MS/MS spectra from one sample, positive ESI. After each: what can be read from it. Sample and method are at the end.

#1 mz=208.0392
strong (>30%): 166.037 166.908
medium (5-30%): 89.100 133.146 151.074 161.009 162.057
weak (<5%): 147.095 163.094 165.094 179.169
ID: Reads as inorganic or metal-containing ion. This scan alone may not settle the call. It comes off at 19.6 min.

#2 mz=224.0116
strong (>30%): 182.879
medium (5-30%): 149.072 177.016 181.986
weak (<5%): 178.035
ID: Reads as inorganic or metal-containing ion. This scan alone may not settle the call. It comes off at 19.7 min.

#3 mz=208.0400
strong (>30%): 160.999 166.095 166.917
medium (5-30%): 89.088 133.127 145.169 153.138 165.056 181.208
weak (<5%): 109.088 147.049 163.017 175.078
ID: Reads as inorganic or metal-containing ion. This scan alone may not settle the call. It comes off at 19.7 min.

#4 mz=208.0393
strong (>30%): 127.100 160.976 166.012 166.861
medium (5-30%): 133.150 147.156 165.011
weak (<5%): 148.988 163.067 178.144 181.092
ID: Reads as inorganic or metal-containing ion. This scan alone may not settle the call. It comes off at 19.9 min.

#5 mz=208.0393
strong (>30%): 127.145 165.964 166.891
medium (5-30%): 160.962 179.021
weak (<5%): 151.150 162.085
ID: Reads as inorganic or metal-containing ion. This scan alone may not settle the call. It comes off at 19.6 min.

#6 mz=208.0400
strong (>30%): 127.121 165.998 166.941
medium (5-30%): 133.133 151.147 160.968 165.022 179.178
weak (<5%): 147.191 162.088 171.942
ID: Reads as inorganic or metal-containing ion. This scan alone may not settle the call. It comes off at 19.9 min.

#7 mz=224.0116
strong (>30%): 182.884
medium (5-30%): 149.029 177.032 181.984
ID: Reads as inorganic or metal-containing ion. This scan alone may not settle the call. It comes off at 19.6 min.

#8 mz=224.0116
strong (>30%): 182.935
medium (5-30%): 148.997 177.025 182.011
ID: Reads as inorganic or metal-containing ion. This scan alone may not settle the call. It comes off at 19.9 min.

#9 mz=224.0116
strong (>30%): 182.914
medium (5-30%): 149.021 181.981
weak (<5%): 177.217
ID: Reads as inorganic or metal-containing ion. This scan alone may not settle the call. It comes off at 19.9 min.

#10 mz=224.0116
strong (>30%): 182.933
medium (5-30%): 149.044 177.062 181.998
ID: Reads as inorganic or metal-containing ion. This scan alone may not settle the call. It comes off at 19.7 min.

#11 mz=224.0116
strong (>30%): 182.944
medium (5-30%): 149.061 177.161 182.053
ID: Reads as inorganic or metal-containing ion. This scan alone may not settle the call. It comes off at 19.8 min.

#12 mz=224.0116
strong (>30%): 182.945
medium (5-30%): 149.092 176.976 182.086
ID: Reads as inorganic or metal-containing ion. This scan alone may not settle the call. It comes off at 19.9 min.

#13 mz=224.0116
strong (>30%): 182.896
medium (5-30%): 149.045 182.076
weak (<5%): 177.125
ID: Reads as inorganic or metal-containing ion. This scan alone may not settle the call. It comes off at 20.0 min.

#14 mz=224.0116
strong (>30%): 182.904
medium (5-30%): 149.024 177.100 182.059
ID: Reads as inorganic or metal-containing ion. This scan alone may not settle the call. It comes off at 19.7 min.

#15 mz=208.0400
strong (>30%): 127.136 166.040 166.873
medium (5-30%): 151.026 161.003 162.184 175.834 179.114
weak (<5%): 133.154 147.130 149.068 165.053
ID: Reads as inorganic or metal-containing ion. This scan alone may not settle the call. It comes off at 19.9 min.

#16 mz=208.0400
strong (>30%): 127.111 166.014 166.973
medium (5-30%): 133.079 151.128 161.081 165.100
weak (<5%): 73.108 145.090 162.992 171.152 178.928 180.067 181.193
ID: Reads as inorganic or metal-containing ion. This scan alone may not settle the call. It comes off at 19.9 min.

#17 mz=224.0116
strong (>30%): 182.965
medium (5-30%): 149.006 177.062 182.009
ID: Reads as inorganic or metal-containing ion. This scan alone may not settle the call. It comes off at 19.7 min.

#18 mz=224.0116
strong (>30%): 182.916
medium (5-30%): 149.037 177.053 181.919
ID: Reads as inorganic or metal-containing ion. This scan alone may not settle the call. It comes off at 19.9 min.

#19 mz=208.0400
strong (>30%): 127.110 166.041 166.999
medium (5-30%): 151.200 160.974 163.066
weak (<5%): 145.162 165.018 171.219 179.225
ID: Reads as inorganic or metal-containing ion. This scan alone may not settle the call. It comes off at 19.6 min.

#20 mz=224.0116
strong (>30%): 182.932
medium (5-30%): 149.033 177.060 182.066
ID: Reads as inorganic or metal-containing ion. This scan alone may not settle the call. It comes off at 19.7 min.

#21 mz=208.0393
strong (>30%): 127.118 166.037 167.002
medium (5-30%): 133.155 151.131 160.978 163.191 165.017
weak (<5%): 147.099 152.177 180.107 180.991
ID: Reads as inorganic or metal-containing ion. This scan alone may not settle the call. It comes off at 19.7 min.

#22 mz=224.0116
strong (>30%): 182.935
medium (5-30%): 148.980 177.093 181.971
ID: Reads as inorganic or metal-containing ion. It comes off at 19.9 min.

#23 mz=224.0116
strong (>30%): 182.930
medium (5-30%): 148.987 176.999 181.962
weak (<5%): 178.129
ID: Reads as inorganic or metal-containing ion. This scan alone may not settle the call. It comes off at 19.6 min.

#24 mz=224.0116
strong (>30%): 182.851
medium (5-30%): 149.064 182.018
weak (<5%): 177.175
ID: Reads as inorganic or metal-containing ion. This scan alone may not settle the call. It comes off at 20.0 min.

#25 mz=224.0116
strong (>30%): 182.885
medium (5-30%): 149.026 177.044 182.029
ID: Reads as inorganic or metal-containing ion. This scan alone may not settle the call. It comes off at 19.9 min.

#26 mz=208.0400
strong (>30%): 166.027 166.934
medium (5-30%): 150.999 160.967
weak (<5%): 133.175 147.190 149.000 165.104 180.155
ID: Reads as inorganic or metal-containing ion. This scan alone may not settle the call. It comes off at 20.0 min.

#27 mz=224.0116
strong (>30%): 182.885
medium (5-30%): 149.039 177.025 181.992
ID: Reads as inorganic or metal-containing ion. It comes off at 19.6 min.

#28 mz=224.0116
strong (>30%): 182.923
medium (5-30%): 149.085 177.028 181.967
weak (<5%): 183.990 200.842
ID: Reads as inorganic or metal-containing ion. This scan alone may not settle the call. It comes off at 19.7 min.

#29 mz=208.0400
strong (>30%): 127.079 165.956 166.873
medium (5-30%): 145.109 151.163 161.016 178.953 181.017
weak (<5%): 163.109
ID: Reads as inorganic or metal-containing ion. This scan alone may not settle the call. It comes off at 19.7 min.

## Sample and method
Organism or sample type: Thalassiosira pseudonana
MS platform: Thermo Scientific LTQ FT Ultra
Preparation in this study: Extracts reconstituted in 90:10 water:acetonitrile; reverse-phase Synergi Fusion-RP column; LTQ FT Ultra, ESI positive, m/z 100-1000.
Extract: 90:10 water:acetonitrile
Method: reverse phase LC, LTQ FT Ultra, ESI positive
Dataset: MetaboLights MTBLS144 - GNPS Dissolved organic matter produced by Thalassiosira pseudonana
Tags: Thalassiosira pseudonana
